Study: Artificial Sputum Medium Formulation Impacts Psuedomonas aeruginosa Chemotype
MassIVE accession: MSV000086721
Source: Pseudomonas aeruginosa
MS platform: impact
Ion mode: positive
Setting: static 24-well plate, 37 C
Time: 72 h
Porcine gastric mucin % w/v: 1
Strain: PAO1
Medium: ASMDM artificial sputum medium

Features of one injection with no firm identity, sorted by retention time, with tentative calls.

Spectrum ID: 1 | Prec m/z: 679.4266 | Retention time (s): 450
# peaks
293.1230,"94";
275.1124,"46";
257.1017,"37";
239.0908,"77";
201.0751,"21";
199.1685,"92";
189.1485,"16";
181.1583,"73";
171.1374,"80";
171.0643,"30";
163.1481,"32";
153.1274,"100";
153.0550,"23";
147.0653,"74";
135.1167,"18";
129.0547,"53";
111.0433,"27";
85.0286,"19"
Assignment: Tentatively CCCCCCCCCC(CC(=O)OC(CCCCCCC)CC(=O)O)OC1OC(C)C(O)C(O)C1OC1OC(C)C(O)C(O)C1O or a related isomer (C34H62O13, [M+H]+).
Peaks:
  85.0286 C4H5O2+
  111.0433 C6H7O2+
  129.0547 C6H9O3+
  135.1167 C10H15+
  147.0653 C6H11O4+
  153.0550 C8H9O3+
  153.1274 C10H17O+
  163.1481 C12H19+
  171.0643 C8H11O4+
  171.1374 C10H19O2+
  181.1583 C12H21O+
  189.1485 C10H21O3+
  199.1685 C12H23O2+
  201.0751 C9H13O5+
  239.0908 C12H15O5+
  257.1017 C12H17O6+
  275.1124 C12H19O7+
  293.1230 C12H21O8+
Chance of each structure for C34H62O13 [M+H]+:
  CCCCCCCCCC(CC(=O)OC(CCCCCCC)CC(=O)O)OC1OC(C)C(O)C(O)C1OC1OC(C)C(O)C(O)C1O (0.18)
  CCCCCCCCCC(CC(=O)O)OC(=O)CC(CCCCCCC)OC1OC(C)C(O)C(O)C1OC1OC(C)C(O)C(O)C1O (0.14)
  not listed (0.68)

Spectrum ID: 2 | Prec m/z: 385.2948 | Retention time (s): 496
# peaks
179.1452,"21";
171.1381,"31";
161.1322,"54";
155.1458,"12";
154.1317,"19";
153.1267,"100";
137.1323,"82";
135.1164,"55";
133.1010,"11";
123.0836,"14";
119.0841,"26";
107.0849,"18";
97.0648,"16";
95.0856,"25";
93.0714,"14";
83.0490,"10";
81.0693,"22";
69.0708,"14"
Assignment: Ion formula probably C22H41O5+.
Peaks:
  81.0693 C6H9+
  83.0490 C5H7O+
  95.0856 C7H11+
  97.0648 C6H9O+
  107.0849 C8H11+
  133.1010 C10H13+
  135.1164 C10H15+
  137.1323 C10H17+
  153.1267 C10H17O+
  161.1322 C12H17+
  171.1381 C10H19O2+

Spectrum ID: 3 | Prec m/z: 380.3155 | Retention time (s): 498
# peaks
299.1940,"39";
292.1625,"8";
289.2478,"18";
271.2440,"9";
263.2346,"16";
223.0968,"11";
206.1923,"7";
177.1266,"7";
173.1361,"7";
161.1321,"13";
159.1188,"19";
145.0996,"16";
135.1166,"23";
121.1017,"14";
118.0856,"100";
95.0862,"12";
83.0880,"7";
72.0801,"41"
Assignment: A weak lead: FA 18:2 amide of valine, C23H41NO3, [M+H]+.
Peaks:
  72.0801 C4H10N+
  95.0862 C7H11+
  118.0856 C5H12NO2+
  121.1017 C9H13+
  135.1166 C10H15+
  161.1321 C12H17+
  177.1266 C12H17O+

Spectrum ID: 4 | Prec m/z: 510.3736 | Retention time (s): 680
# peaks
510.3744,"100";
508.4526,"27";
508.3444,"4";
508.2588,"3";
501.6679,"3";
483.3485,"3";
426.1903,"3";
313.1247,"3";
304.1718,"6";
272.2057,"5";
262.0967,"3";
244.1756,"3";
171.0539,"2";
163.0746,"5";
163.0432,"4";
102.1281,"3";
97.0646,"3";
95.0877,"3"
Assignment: By mass alone: 102.1281 C6H16N+, 97.0646 C6H9O+.
